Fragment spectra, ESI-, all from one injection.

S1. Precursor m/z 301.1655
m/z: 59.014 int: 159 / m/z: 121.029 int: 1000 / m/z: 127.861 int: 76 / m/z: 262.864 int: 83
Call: Best ion formula, uncertain: C15H25O6-. The spectrum may be mixed. Retention time: 1498 s. Collision energy 30.
Peaks:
- 59.014 C2H3O2-
- 121.029 C7H5O2- loss of C8H20O4

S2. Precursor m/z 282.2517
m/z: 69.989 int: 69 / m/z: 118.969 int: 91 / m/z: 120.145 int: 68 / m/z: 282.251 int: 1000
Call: Best ion formula, uncertain: C18H33O2-. The selected precursor is its M+1 isotope peak. Retention time: 1499 s. Collision energy 30.

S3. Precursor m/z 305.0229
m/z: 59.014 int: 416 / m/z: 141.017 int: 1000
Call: Likely salt cluster ion: C8H12O8Na3-. Retention time: 1500 s. Collision energy 30.

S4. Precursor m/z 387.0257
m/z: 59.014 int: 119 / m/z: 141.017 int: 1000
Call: Likely salt cluster ion: C10H15O10Na4-. Retention time: 1500 s. Collision energy 30.

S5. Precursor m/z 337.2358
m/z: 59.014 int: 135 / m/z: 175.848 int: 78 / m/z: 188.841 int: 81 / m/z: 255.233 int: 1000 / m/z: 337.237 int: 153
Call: Best ion formula, uncertain: C18H34NaO4-. Another ion of the same compound would help confirm this. Retention time: 1500 s. Collision energy 30.
Peaks:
- 59.014 C2H3O2-
- 255.233 C16H31O2- loss of C2H3NaO2
- 337.237 C18H34NaO4- precursor

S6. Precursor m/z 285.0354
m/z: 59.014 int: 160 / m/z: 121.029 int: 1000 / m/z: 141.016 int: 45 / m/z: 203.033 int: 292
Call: Formula candidates: C10H9N2O8- (55% of fragment height). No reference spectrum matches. The spectrum may be mixed. Retention time: 1500 s. Collision energy 30.

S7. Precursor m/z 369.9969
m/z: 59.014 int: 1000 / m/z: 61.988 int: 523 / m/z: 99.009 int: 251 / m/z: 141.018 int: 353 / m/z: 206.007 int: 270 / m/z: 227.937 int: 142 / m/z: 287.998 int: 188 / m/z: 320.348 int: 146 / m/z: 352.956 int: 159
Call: Likely magnesium adduct ion: MgC16H9NO6Cl-. The spectrum may be mixed. Retention time: 1500 s. Collision energy 30.

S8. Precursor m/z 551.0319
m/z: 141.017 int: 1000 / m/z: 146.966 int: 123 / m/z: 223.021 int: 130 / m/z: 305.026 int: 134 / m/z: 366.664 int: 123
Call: Likely salt cluster ion: C14H21O14Na6-. Retention time: 1500 s. Collision energy 30.

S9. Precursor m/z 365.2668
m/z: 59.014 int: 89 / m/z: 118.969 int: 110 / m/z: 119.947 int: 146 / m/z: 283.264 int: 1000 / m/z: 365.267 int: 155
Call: Best ion formula, uncertain: C20H38NaO4-. Another ion of the same compound would help confirm this. Retention time: 1500 s. Collision energy 30.
Peaks:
- 59.014 C2H3O2-
- 283.264 C18H35O2- loss of C2H3NaO2
- 365.267 C20H38NaO4- precursor

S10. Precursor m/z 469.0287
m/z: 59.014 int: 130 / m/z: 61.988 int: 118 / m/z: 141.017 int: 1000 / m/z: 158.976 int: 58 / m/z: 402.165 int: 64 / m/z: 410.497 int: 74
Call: Likely salt cluster ion: C12H18O12Na5-. This scan alone may not settle the call. Retention time: 1500 s. Collision energy 30.

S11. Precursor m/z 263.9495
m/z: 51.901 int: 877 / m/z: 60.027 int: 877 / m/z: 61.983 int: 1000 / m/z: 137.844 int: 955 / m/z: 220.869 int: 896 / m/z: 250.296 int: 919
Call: Likely inorganic or metal-containing ion. Retention time: 1500 s. Collision energy 30.

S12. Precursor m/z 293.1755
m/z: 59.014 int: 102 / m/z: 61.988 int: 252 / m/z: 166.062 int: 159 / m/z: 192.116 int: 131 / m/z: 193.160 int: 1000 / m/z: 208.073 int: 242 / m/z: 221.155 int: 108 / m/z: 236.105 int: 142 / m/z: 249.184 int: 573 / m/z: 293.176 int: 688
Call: The ion is C17H25O4-. This scan alone may not settle the call. Retention time: 1501 s. Collision energy 30.
Peaks:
- 59.014 C2H3O2-
- 192.116 C12H16O2-•
- 193.160 C13H21O- loss of C4H4O3
- 221.155 C14H21O2- loss of C3H4O2
- 236.105 C13H16O4-•
- 293.176 C17H25O4- precursor

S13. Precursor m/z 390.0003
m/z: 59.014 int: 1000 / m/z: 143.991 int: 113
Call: Likely salt cluster ion: C8H12NO11Na4-. The spectrum may be mixed. Retention time: 1501 s. Collision energy 30.

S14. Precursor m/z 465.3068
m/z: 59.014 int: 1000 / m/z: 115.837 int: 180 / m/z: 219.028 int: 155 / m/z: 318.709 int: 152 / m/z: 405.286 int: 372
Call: Neutral losses: C2H4O2 to 405.286. Formula: undetermined. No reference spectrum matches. Retention time: 1501 s. Collision energy 30.

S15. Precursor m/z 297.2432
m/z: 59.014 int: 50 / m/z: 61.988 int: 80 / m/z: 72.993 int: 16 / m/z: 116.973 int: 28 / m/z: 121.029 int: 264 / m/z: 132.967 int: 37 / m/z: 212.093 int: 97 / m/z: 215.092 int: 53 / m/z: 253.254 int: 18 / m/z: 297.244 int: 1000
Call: The ion is C18H33O3-. The spectrum may be mixed. Retention time: 1501 s. Collision energy 30.

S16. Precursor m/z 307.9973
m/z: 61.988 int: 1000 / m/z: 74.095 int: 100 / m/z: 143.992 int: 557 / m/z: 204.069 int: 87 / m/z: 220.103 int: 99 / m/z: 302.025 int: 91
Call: Likely salt cluster ion: C6H9NO9Na3-. Retention time: 1502 s. Collision energy 30.

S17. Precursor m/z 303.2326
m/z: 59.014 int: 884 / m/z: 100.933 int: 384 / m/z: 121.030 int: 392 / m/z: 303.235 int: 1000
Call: Best ion formula, uncertain: C20H31O2-. The spectrum may be mixed. Retention time: 1502 s. Collision energy 30.
Peaks:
- 59.014 C2H3O2-
- 121.030 C7H5O2- loss of C13H26
- 303.235 C20H31O2- precursor

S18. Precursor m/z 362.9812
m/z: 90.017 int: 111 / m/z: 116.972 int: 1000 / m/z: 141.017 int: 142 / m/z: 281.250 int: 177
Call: Likely salt cluster ion: C8H12O8ClNa4-. Retention time: 1502 s. Collision energy 30.

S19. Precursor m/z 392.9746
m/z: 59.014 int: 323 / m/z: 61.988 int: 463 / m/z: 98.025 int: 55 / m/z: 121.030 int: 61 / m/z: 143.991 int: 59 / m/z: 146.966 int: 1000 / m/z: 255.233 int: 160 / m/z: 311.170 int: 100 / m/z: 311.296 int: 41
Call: Likely salt cluster ion: C6H9N2O12Na4-. The spectrum may be mixed. Retention time: 1503 s. Collision energy 30.

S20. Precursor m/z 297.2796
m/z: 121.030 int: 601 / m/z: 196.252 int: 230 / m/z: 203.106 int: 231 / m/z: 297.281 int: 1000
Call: Best ion formula, uncertain: C19H37O2-. The spectrum may be mixed. Retention time: 1503 s. Collision energy 30.

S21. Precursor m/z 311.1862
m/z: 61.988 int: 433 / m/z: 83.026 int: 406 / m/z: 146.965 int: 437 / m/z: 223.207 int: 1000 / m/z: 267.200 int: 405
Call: The ion is C17H27O5-. This scan alone may not settle the call. The spectrum may be mixed. Retention time: 1503 s. Collision energy 30.

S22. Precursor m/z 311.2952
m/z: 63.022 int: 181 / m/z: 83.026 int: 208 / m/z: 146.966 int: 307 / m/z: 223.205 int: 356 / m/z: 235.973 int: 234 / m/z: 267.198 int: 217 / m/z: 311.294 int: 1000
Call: The ion is C20H39O2-. This scan alone may not settle the call. The spectrum may be mixed. Retention time: 1504 s. Collision energy 30.

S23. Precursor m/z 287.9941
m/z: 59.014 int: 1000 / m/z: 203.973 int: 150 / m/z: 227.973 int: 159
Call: Neutral losses: C2H4O2 to 227.973. Formula candidates: C8H8N3O5P2- (100% of fragment height); C6H11NO8PS- (100% of fragment height). If right, neutral C8H9N3O5P2, [M-H]-. If C8H8N3O5P2-: peaks explained: 227.973 C6H4N3O3P2-, 203.973 C4H4N3O3P2-, 59.014 C2H3O2-. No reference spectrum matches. Retention time: 1504 s. Collision energy 30.

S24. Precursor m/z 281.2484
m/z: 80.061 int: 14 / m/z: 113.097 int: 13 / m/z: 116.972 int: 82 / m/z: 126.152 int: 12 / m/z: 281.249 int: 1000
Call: Best ion formula, uncertain: C18H33O2-. This scan alone may not settle the call. Retention time: 1504 s. Collision energy 30.

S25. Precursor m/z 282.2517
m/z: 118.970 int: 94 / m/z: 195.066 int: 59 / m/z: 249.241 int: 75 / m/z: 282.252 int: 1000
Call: Best ion formula, uncertain: C18H33O2-. The selected precursor is its M+1 isotope peak. Retention time: 1504 s. Collision energy 30.

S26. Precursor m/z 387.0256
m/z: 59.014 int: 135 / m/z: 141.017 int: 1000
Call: Likely salt cluster ion: C10H15O10Na4-. This scan alone may not settle the call. Retention time: 1505 s. Collision energy 30.

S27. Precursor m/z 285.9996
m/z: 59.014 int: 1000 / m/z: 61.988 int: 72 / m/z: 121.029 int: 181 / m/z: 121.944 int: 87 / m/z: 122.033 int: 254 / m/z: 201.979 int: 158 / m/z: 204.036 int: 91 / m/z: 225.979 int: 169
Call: Neutral losses: C2H4O2 to 225.979. Formula candidates: C6H10ClN3O6P- (72% of fragment height); C7H10Cl2N3O5- (66% of fragment height). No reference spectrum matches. Retention time: 1505 s. Collision energy 30.

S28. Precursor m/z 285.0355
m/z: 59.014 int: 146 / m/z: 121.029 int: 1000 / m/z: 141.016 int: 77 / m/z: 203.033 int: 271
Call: Formula candidates: C10H9N2O8- (58% of fragment height). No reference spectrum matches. The spectrum may be mixed. Retention time: 1505 s. Collision energy 30.

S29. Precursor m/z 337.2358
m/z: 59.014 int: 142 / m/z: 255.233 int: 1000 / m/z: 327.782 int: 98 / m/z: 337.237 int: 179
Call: Best ion formula, uncertain: C18H34NaO4-. Another ion of the same compound would help confirm this. Retention time: 1505 s. Collision energy 30.
Peaks:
- 59.014 C2H3O2-
- 255.233 C16H31O2- loss of C2H3NaO2
- 337.237 C18H34NaO4- precursor

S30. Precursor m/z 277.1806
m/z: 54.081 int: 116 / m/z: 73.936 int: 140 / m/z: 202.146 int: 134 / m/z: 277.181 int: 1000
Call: Best ion formula, uncertain: C17H25O3-. This scan alone may not settle the call. Retention time: 1505 s. Collision energy 30.

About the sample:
Organism: Caenorhabditis elegans
Acquired on: Thermo Orbitrap ID-X Tribrid
Sample: material: whole worms (day 1 adults); method: negative mode lipidomics, C18; medium: NGM plates with OP50, 51 mM NaCl; time: day 1 adult; genotype: osm-8(dr170) mutant; chromatography: Reversed phase; Thermo Accucore Vanquish C18+ UHPLC (100 x 2.1mm, 1.5um)
Data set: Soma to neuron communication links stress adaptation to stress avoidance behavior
